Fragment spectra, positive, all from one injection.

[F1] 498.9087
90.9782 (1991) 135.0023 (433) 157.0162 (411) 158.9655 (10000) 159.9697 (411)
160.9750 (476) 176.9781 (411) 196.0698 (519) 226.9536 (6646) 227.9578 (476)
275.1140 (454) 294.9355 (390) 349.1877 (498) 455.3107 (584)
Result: Reads as inorganic or metal-containing ion. Retention time: 2602 s.

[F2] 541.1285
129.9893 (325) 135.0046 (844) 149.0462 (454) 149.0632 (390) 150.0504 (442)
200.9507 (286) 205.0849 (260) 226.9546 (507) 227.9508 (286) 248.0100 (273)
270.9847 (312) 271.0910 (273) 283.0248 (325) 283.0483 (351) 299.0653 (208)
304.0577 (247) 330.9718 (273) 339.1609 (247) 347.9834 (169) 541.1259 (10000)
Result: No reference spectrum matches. Ranked ion formulas (unconfirmed): C21H25N4O11S+ 0.09. Retention time: 2601 s.

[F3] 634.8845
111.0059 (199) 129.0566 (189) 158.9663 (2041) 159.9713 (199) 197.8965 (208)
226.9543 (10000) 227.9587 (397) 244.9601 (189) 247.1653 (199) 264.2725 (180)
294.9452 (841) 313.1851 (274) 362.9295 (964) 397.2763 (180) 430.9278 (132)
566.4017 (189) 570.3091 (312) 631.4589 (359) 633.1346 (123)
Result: Reads as inorganic or metal-containing ion. Retention time: 2601 s.

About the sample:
Organism: Pseudomonas aeruginosa
Mass spectrometer: maXis
Preparation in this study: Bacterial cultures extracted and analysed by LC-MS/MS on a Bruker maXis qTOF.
This injection: strain: PAO1 phzF2 transposon mutant; genotype: phzF2 transposon insertion mutant
Dataset: Paeruginosa PAO1 - PhzF2 metabolomics
Accession: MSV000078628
